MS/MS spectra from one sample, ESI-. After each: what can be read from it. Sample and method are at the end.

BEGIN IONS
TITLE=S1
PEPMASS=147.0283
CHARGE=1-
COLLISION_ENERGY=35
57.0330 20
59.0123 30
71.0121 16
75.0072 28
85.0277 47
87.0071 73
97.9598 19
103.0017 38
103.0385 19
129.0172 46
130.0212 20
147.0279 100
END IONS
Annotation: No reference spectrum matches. Formula: undetermined. Losses from the precursor: H2O to 129.0172, CO2 to 103.0385, C2H4O2 to 87.0071. Retention time: 11.2 min.

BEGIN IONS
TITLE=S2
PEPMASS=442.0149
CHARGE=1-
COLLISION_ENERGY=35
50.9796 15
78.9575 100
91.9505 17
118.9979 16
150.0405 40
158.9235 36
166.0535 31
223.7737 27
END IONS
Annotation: [M-H]- of C10H15N5O11P2, probably Guanosine diphosphate, Nc1nc(=O)c2ncn(C3OC(COP(=O)(O)OP(=O)(O)O)C(O)C3O)c2[nH]1. Much of the strong signal is not assigned to this ion. Retention time: 11.3 min.

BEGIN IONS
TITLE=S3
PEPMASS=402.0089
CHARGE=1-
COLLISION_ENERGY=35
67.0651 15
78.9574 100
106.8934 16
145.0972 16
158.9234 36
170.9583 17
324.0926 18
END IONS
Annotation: Composition C9H14N3O11P2-; not identified further. Much of the strong signal is not assigned to this ion. Retention time: 11.3 min.

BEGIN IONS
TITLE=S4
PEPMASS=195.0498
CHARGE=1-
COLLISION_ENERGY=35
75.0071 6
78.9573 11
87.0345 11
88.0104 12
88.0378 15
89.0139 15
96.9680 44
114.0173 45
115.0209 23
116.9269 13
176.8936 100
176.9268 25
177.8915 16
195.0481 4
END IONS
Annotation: Tentative composition C6H11O7-. This scan alone may not settle the call. The spectrum may be mixed. Retention time: 11.4 min.

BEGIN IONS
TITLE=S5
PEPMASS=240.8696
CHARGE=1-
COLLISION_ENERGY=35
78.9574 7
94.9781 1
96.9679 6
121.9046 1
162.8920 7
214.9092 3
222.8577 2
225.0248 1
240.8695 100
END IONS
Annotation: Likely inorganic or metal-containing ion. Retention time: 11.4 min.

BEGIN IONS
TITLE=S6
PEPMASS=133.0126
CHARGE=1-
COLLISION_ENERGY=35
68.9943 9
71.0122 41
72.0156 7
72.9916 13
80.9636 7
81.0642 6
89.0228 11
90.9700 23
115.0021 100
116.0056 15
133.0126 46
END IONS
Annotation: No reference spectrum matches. Formula: undetermined. Losses from the precursor: H2O to 115.0021. The spectrum may be mixed. Retention time: 11.5 min.

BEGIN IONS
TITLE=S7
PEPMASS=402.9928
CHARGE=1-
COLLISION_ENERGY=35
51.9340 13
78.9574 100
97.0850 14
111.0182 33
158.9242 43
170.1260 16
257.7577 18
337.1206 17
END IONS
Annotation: Composition C9H13N2O12P2-; not identified further. This scan alone may not settle the call. Much of the strong signal is not assigned to this ion. Retention time: 11.6 min.

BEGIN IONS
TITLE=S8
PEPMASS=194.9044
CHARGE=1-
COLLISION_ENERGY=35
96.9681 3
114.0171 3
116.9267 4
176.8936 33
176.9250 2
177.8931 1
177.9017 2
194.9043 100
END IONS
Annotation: Likely inorganic or metal-containing ion. Retention time: 11.6 min.

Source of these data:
Organism: Mus musculus
Instrument: Thermo Q Exactive Orbitrap
Treatment: 13C-glucose infusion of dam for 3 hours
Time: embryonic day 12
Material: fetal brain
Genotype: wild type dam
Health: normal pregnancy (euglycemic)
Project: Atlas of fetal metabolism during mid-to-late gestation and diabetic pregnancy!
